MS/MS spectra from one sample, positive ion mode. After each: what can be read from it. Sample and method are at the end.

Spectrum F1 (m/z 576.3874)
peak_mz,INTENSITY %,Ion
114.091,1.3,C6H12NO+
147.116,1.3,C11H15+
157.101,2.5,C12H13+
159.117,1.3,C12H15+
253.195,10.2,C19H25+
254.199,2.0,
271.205,2.5,C19H27O+
558.378,9.0,C33H52NO6+
559.381,3.4,
576.388,100.0,C33H54NO7+ precursor
ID: [M+H]+ of C33H53NO7; a weak lead is 3beta-{O-glucopyranosyloxy}-22alphaN-spirosol-5-ene, CC1CCC2(NC1)OC1CC3C4CC=C5CC(OC6OC(CO)C(O)C(O)C6O)CCC5(C)C4CCC3(C)C1C2C or something close to it. RT = 3.0 min.
Structure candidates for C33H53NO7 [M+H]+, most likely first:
  3beta-{O-glucopyranosyloxy}-22alphaN-spirosol-5-ene, CC1CCC2(NC1)OC1CC3C4CC=C5CC(OC6OC(CO)C(O)C(O)C6O)CCC5(C)C4CCC3(C)C1C2C, p=57%
  not listed, p=43%

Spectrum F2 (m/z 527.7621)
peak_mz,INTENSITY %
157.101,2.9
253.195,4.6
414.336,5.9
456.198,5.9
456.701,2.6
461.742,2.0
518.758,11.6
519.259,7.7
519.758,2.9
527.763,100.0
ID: Fragments with one fitting formula: 157.101 C12H13+. RT = 3.1 min

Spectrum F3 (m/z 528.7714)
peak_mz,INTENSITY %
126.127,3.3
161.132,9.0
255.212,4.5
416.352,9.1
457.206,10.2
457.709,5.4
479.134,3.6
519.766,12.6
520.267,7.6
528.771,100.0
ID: Fragments with one fitting formula: 161.132 C12H17+, 126.127 C8H16N+. RT = 3.1 min

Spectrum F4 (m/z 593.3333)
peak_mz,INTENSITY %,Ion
343.163,100.0,C19H23N2O4+
344.170,39.0,C14H24N4O6+•
345.177,11.7,C14H25N4O6+
346.182,3.9,
466.237,5.8,C31H32NO3+
467.246,5.5,
468.260,3.7,
469.253,3.7,
591.320,14.7,
593.334,7.0,C33H45N4O6+ precursor
ID: C33H45N4O6+; most likely C33H44N4O6 as [M+H]+. No structure assigned. RT = 3.3 min.
Structure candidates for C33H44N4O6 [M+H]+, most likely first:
  CCC1=C(C)C(=O)NC1CC1=NC(=Cc2[nH]c(CC3NC(=O)C(CC)C3C)c(C)c2CCC(=O)O)C(CCC(=O)O)=C1C (in silico), p=12%
  CCC=C(C)C(Cc1[nH]c(C=C2N=C(CC3NC(=O)C(C)=C3CC)C(C)=C2CCC(=O)O)c(CCC(=O)O)c1C)NC=O, p=4%
  not listed, p=84%

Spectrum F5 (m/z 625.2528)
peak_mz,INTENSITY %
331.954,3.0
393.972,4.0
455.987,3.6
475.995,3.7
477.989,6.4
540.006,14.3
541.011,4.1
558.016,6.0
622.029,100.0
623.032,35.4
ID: Tentative composition C36H37N2O8+. Some main peaks are unassigned, so the spectrum may be mixed. RT = 3.7 min

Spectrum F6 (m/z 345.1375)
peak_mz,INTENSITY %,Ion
165.070,35.1,C13H9+
166.078,52.9,C13H10+•
167.081,4.3,
193.073,3.3,
201.047,100.0,C13H10Cl+ (*C(c1ccccc1)c1ccc(Cl)cc1)
202.051,11.2,
203.043,19.2,
204.045,5.8,
ID: [M+H]+ of C19H21ClN2O2, probably De(carboxymethoxy) cetirizine acetic acid, O=C(O)CN1CCN(C(c2ccccc2)c2ccc(Cl)cc2)CC1. RT = 4.0 min.
Structure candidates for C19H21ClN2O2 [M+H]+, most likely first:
  De(carboxymethoxy) cetirizine acetic acid, O=C(O)CN1CCN(C(c2ccccc2)c2ccc(Cl)cc2)CC1, p=70%
  not listed, p=30%

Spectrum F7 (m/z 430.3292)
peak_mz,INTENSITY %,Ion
112.074,12.5,
124.116,3.3,
149.096,5.6,C10H13O+
161.132,8.6,C12H17+
271.206,12.7,C19H27O+
273.224,5.2,
412.322,100.0,C27H42NO2+
413.324,25.1,
414.340,3.6,
ID: Ion formula C27H44NO3+; adduct and structure open. A better scan would help confirm this. RT = 4.3 min

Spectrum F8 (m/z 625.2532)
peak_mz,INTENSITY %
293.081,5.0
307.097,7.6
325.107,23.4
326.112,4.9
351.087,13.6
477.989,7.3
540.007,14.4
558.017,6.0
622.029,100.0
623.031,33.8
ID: Ion formula C36H37N2O8+; adduct and structure open. Some main peaks are unassigned, so the spectrum may be mixed. RT = 4.6 min

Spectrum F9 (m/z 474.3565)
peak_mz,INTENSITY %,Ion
161.133,18.2,C12H17+
255.207,26.3,
273.220,100.0,C19H29O+
274.222,18.5,
385.312,20.5,
396.332,16.6,
414.338,62.7,C27H44NO2+
415.341,19.8,
456.341,10.7,
474.360,29.2,C29H48NO4+ precursor
ID: Ion formula C29H48NO4+; adduct and structure open. A better scan would help confirm this. RT = 4.7 min

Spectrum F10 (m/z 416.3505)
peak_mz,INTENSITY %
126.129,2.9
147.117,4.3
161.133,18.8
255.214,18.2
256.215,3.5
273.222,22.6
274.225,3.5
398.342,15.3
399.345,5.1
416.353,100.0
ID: Tentative composition C27H46NO2+. A better scan would help confirm this. RT = 4.8 min

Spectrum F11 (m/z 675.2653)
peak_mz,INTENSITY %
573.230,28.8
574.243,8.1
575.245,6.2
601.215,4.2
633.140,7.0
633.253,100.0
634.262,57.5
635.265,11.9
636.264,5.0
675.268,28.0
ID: Formula candidates: C38H40N2NaO8+, score 0.13. RT = 5.3 min

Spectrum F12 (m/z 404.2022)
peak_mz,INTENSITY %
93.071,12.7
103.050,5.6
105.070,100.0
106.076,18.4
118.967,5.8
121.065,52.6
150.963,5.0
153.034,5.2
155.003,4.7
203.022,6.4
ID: Fragments with one fitting formula: 121.065 C8H9O+, 105.070 C8H9+, 103.050 C3H7N2O2+, 93.071 C7H9+. RT = 5.4 min

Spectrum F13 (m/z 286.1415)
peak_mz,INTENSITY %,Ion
115.054,23.0,C9H7+
135.030,7.0,
143.049,26.2,C10H7O+
144.054,7.0,
151.100,8.1,
171.047,14.2,
173.059,25.9,C11H9O2+
201.055,100.0,C12H9O3+
202.059,25.4,
286.144,15.9,C17H20NO3+ precursor
ID: Tentative composition C17H20NO3+. RT = 5.8 min

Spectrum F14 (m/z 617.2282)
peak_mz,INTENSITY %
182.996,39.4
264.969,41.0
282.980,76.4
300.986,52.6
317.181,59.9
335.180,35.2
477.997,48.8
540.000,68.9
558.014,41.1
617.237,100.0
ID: No annotation. RT = 6.2 min

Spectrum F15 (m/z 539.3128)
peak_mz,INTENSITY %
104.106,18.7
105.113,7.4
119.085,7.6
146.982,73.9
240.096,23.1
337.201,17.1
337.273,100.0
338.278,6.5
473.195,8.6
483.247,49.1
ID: Fragments with one fitting formula: 119.085 C9H11+, 104.106 C5H14NO+. RT = 6.7 min

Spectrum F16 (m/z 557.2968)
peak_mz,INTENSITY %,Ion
95.087,10.0,
104.103,5.1,
109.099,12.2,
184.072,5.1,
221.233,7.3,
239.236,42.3,C16H31O+
240.240,7.6,
257.251,16.6,
313.274,100.0,C19H37O3+
314.279,13.8,
ID: Tentatively the lipid SQMG 16:0 (C25H48O11S, [M+H]+). This ion alone may not settle the call. RT = 7.2 min

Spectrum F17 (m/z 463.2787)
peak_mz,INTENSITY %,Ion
95.086,10.6,C7H11+
98.984,14.0,H4O4P+
123.119,8.3,
127.016,8.0,
135.120,8.6,
155.010,9.9,C3H8O5P+
183.043,17.1,C12H7O2+
201.054,9.0,C12H9O3+
337.273,100.0,C21H37O3+
338.274,14.3,
ID: C23H44O7P+; most likely C23H43O7P as [M+H]+. No structure assigned. RT = 8.5 min.
Structure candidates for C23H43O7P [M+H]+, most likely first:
  CCCCCC=CCC=CCCCCCCCC(=O)OCC(O)COP(=O)(O)OCC, p=41%
  CCCCCC=CCC=CCCCCCCCC(=O)OCC(O)COP(=O)(OC)OC (in silico), p=4%
  not listed, p=55%

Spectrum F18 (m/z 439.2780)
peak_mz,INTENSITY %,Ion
97.100,5.4,C7H13+
98.983,37.6,H4O4P+
127.014,25.0,C2H8O4P+
155.011,79.2,C3H8O5P+
183.041,100.0,C5H12O5P+
201.052,14.6,C5H14O6P+
257.247,11.0,C16H33O2+
313.272,89.1,C19H37O3+
314.278,20.0,
340.225,5.6,
ID: [M+H]+ of C21H43O7P; a weak lead is CCCCCCCCCCCCCCCC(=O)OCC(O)COP(=O)(O)OCC or something close to it. RT = 9.4 min.
Structure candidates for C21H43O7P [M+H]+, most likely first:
  CCCCCCCCCCCCCCCC(=O)OCC(O)COP(=O)(O)OCC, p=42%
  not listed, p=58%

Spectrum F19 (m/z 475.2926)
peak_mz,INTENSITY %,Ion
144.990,4.6,
152.938,5.8,
196.923,14.1,
212.921,4.9,
251.047,100.0,C12H12O4P+
252.054,12.2,C12H13O4P+•
307.110,67.6,C16H20O4P+
308.115,14.0,
363.168,30.9,
364.175,9.5,
ID: C28H44O4P+; most likely C28H43O4P as [M+H]+. No structure assigned. RT = 10.2 min.
Structure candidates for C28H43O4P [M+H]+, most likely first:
  bis(2,4-ditert-butylphenyl) hydrogen phosphate, CC(C)(C)c1ccc(OP(=O)(O)Oc2ccc(C(C)(C)C)cc2C(C)(C)C)c(C(C)(C)C)c1, p=30%
  bis(2,6-ditert-butylphenyl) hydrogen phosphate, CC(C)(C)c1cccc(C(C)(C)C)c1OP(=O)(O)Oc1c(C(C)(C)C)cccc1C(C)(C)C, p=7%
  CC(C)(C)CC(C)(C)c1ccc(OP(=O)(O)Oc2ccc(C(C)(C)CC(C)(C)C)cc2)cc1, p=4%
  bis(3,5-ditert-butylphenyl) hydrogen phosphate, CC(C)(C)c1cc(OP(=O)(O)Oc2cc(C(C)(C)C)cc(C(C)(C)C)c2)cc(C(C)(C)C)c1, p=3%
  not listed, p=56%

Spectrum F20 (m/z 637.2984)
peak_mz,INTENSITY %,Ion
337.025,32.7,C18H10O5P+
393.085,49.0,C15H23O8P2+
394.087,7.6,
469.110,12.2,
525.182,38.4,C25H35O8P2+
526.183,11.6,
559.231,9.3,
581.243,100.0,C29H43O8P2+
582.245,30.6,
637.306,19.1,C33H51O8P2+ precursor
ID: C33H51O8P2+; most likely C33H50O8P2 as [M+H]+. No structure assigned. RT = 11.9 min.
Structure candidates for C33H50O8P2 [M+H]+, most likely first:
  CC(C)(C)c1ccc(OP2(=O)OCC3(CO2)COP(=O)(Oc2ccc(C(C)(C)C)cc2C(C)(C)C)OC3)c(C(C)(C)C)c1, p=29%
  not listed, p=71%

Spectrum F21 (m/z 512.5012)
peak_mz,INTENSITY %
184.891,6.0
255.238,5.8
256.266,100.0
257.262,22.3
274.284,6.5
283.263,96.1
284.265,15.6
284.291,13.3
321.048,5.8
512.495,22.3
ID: Ion formula C32H66NO3+; adduct and structure open. A better scan would help confirm this. RT = 12.3 min

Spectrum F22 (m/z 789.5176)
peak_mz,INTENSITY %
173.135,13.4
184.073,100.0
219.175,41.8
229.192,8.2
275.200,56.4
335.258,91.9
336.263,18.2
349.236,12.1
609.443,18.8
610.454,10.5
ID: No confident match or formula. RT = 12.4 min

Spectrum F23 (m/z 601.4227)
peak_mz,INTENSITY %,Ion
147.077,19.0,
157.101,27.9,C12H13+
159.117,20.3,C12H15+
163.111,23.1,C11H15O+
165.089,64.5,
183.116,18.1,C14H15+
203.143,56.6,C14H19O+
221.153,100.0,C14H21O2+
222.158,20.7,
539.226,19.1,
ID: Tentative composition C40H57O4+. RT = 12.8 min

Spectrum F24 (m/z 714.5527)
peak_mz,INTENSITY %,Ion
233.231,7.7,
250.253,15.4,C17H32N+
262.253,100.0,C18H32N+
263.255,20.3,
272.258,12.2,C16H34NO2+
280.264,14.3,C18H34NO+
504.474,6.4,C33H62NO2+
516.477,14.2,C34H62NO2+
517.484,6.6,
534.493,5.3,
ID: C40H76NO9+; most likely C40H75NO9 as [M+H]+. No structure assigned. RT = 13.4 min

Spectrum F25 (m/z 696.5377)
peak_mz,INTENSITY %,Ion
250.249,11.1,
262.254,100.0,C18H32N+
263.259,26.9,
272.258,4.7,C16H34NO2+
280.264,10.7,C18H34NO+
516.473,6.5,
517.462,5.1,C34H61O3+
518.497,5.4,
522.519,6.0,
622.028,20.3,
ID: Tentative composition C40H74NO8+. This ion alone may not settle the call. RT = 13.4 min

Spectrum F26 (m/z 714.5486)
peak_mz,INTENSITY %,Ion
233.226,4.4,C17H29+
250.253,11.7,C17H32N+
262.253,100.0,C18H32N+
263.256,19.3,
272.258,4.9,C16H34NO2+
280.264,11.1,C18H34NO+
504.477,4.1,C33H62NO2+
516.477,12.9,C34H62NO2+
517.481,5.5,
534.487,8.5,C34H64NO3+
ID: C40H76NO9+; most likely C40H75NO9 as [M+H]+. No structure assigned. Class: Sphingolipids. RT = 13.4 min

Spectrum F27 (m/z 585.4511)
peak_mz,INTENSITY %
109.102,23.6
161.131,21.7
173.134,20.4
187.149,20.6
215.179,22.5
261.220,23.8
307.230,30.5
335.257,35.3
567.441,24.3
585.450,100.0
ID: Tentative composition C37H61O5+. RT = 13.4 min

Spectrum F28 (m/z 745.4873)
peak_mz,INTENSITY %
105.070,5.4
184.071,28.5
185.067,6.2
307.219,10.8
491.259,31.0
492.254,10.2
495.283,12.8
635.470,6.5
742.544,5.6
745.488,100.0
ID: Fragments with one fitting formula: 105.070 C8H9+. RT = 13.8 min

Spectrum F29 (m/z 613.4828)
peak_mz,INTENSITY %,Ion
109.100,20.8,C8H13+
121.102,19.5,
147.116,28.3,C11H15+
161.133,21.7,C12H17+
173.133,25.3,C13H17+
261.224,20.6,
333.242,19.7,C21H33O3+
335.257,42.5,C21H35O3+
595.476,20.1,
613.481,100.0,C39H65O5+ precursor
ID: C39H65O5+; most likely C39H64O5 as [M+H]+. No structure assigned. RT = 14.3 min

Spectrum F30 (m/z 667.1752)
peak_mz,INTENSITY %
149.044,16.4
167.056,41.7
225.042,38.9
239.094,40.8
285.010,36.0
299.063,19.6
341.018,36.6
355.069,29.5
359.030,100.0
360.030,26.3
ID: Reads as siloxane background ion. RT = 14.7 min

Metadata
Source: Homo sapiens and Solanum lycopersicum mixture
MS platform: maXis
Material: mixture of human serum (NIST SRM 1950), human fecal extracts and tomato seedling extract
Serum percent: 50
Extract: 70/30 methanol/water, SPE Oasis HLB
Study: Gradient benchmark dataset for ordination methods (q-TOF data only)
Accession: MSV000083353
